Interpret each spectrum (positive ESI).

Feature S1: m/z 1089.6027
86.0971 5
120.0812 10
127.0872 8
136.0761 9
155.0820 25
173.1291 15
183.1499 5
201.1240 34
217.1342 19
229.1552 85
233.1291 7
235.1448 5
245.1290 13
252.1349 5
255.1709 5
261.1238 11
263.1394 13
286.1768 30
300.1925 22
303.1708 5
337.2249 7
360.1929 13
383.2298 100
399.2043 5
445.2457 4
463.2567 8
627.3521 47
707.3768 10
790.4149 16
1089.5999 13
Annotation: [M+H]+ of C55H80N10O13; a weak lead is CCC(C)C(NC(=O)C1CCCN1C(=O)CNC(=O)C1CCCN1C(=O)C(Cc1ccccc1)NC(=O)C1CCCN1C(=O)C(Cc1ccc(O)cc1)NC(=O)C(NC(=O)C(CC(C)C)NC(=O)C(N)CO)C(C)C)C(=O)O or something close to it. Estimated probability 0.50. RT 11.6 min.
Peak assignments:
  1089.5999: precursor
  360.1929: C19H26N3O4+
  337.2249: C17H29N4O3+
  303.1708: C17H23N2O3+
  300.1925: C14H26N3O4+
  286.1768: C13H24N3O4+
  263.1394: C14H19N2O3+
  261.1238: C14H17N2O3+
  255.1709: C13H23N2O3+
  252.1349: C12H18N3O3+
  245.1290: C14H17N2O2+
  235.1448: C13H19N2O2+
  233.1291: C13H17N2O2+
  229.1552: C11H21N2O3+
  217.1342: C13H17N2O+
  201.1240: C9H17N2O3+
  183.1499: C10H19N2O+
  173.1291: C8H17N2O2+
  155.0820: C7H11N2O2+
  136.0761: C8H10NO+
  127.0872: C6H11N2O+
  120.0812: C8H10N+
  86.0971: C5H12N+

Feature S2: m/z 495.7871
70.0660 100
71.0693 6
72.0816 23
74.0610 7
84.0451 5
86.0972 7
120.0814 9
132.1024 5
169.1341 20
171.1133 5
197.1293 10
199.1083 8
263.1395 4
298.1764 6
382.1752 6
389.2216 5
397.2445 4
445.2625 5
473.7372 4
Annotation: Low-mass fragments fit 171.1133 C8H15N2O2+, 169.1341 C9H17N2O+, 120.0814 C8H10N+, 86.0972 C5H12N+. RT 11.6 min.

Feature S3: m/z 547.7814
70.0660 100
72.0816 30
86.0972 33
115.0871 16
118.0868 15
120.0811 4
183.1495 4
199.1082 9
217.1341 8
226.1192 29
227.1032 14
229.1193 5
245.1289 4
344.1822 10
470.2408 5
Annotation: Low-mass fragments fit 118.0868 C5H12NO2+, 115.0871 C5H11N2O+, 86.0972 C5H12N+. Often a marker: 86.0972 (leucine or isoleucine immonium); isomers are possible. RT 11.5 min.

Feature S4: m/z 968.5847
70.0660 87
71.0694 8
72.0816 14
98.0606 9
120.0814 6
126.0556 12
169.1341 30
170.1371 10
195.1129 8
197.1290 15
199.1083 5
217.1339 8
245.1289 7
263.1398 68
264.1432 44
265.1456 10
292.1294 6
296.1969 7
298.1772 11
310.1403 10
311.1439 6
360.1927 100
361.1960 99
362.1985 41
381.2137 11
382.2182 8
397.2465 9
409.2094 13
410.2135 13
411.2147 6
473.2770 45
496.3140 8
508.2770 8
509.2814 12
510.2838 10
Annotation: Ion C49H78N9O11+, likely [M+H]+ of C49H77N9O11; structure open. Likely class: Polypeptides. A better scan would help confirm this. Estimated probability 0.89. RT 11.5 min.
Peak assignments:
  509.2814: C33H37N2O3+
  410.2135: C28H28NO2+
  360.1927: C19H26N3O4+
  310.1403: C14H20N3O5+
  298.1772: C14H24N3O4+
  292.1294: C14H18N3O4+
  264.1432: C7H18N7O4+
  263.1398: C14H19N2O3+
  245.1289: C14H17N2O2+
  217.1339: C13H17N2O+
  199.1083: C9H15N2O3+
  197.1290: C10H17N2O2+
  195.1129: C10H15N2O2+
  169.1341: C9H17N2O+
  126.0556: C6H8NO2+
  120.0814: C8H10N+
  98.0606: C5H8NO+
  72.0816: C4H10N+
  70.0660: C4H8N+
Possible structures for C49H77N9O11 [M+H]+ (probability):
  CC(C)CC(NC(=O)C(Cc1ccccc1)NC(=O)C1CCCN1C(=O)C1CCCN1C(=O)C(NC(=O)C(NC(=O)C(NC(=O)C1CCCN1C(=O)C(N)C(C)O)C(C)C)C(C)C)C(C)C)C(=O)O 0.23
  not listed 0.77

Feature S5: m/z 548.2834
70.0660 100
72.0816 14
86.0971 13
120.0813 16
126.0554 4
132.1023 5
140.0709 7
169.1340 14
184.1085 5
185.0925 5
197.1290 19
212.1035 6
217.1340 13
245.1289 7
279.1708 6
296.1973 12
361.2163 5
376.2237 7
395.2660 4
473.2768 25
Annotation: Low-mass fragments fit 169.1340 C9H17N2O+, 140.0709 C7H10NO2+, 132.1023 C6H14NO2+, 120.0813 C8H10N+, 86.0971 C5H12N+. Often a marker: 120.0813 (phenylalanine immonium); isomers are possible. RT 11.5 min.

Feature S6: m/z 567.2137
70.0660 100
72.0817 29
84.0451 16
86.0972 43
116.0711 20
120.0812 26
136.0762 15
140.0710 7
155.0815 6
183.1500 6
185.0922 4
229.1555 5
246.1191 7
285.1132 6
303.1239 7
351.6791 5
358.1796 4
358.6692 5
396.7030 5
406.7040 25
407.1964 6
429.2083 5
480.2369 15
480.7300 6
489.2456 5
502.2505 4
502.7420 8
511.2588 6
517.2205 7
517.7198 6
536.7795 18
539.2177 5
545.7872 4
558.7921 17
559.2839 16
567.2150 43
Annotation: Low-mass fragments fit 140.0710 C7H10NO2+, 136.0762 C8H10NO+, 120.0812 C8H10N+, 116.0711 C5H10NO2+, 86.0972 C5H12N+, 84.0451 C4H6NO+. Often a marker: 136.0762 (tyrosine immonium), 120.0812 (phenylalanine immonium), 86.0972 (leucine or isoleucine immonium); isomers are possible. RT 11.5 min.

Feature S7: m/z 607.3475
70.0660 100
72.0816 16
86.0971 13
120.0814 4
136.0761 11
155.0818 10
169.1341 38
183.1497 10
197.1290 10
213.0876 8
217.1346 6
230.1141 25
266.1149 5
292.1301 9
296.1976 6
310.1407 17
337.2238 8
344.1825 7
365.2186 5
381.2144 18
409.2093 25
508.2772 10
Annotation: Ion formula probably C29H47N6O8+. Estimated probability 0.68. RT 11.6 min.
Peak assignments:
  508.2772: C24H38N5O7+
  409.2093: C19H29N4O6+
  381.2144: C18H29N4O5+
  365.2186: C17H33O8+
  344.1825: C15H26N3O6+
  310.1407: C14H20N3O5+
  296.1976: C15H26N3O3+
  292.1301: C14H18N3O4+
  266.1149: C12H16N3O4+
  230.1141: C9H16N3O4+
  217.1346: C13H17N2O+
  213.0876: C9H13N2O4+
  197.1290: C10H17N2O2+
  183.1497: C10H19N2O+
  169.1341: C9H17N2O+
  155.0818: C7H11N2O2+
  136.0761: C8H10NO+
  120.0814: C8H10N+
  86.0971: C5H12N+
  72.0816: C4H10N+
  70.0660: C4H8N+

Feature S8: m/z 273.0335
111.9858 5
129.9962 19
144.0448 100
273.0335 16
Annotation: [M+H]+ of C13H8N2O3S, probably Indolokine A5, O=C(O)c1csc(C(=O)c2c[nH]c3ccccc23)n1. Likely class: Indoles and derivatives. Estimated probability 0.73. RT 11.6 min.
Peak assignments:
  273.0335: precursor
  144.0448: C9H6NO+ from *C(=O)c1c[nH]c2ccccc12
  129.9962: C4H4NO2S+ from *c1nc(C(=O)O)cs1
  111.9858: C4H2NOS+
Possible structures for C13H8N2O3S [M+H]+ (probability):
  Indolokine A5, O=C(O)c1csc(C(=O)c2c[nH]c3ccccc23)n1 0.73
  1H-indole-3-carbonyl 1,3-thiazole-4-carboxylate, O=C(OC(=O)c1c[nH]c2ccccc12)c1cscn1 0.03
  not listed 0.24

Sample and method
Species: Pseudomonas vranovensis
Mass spectrometer: Q Exactive
Preparation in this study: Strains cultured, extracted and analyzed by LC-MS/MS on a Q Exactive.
Run details: strain: T-26
Data set: Tiny Earth JGI strains Batch 1
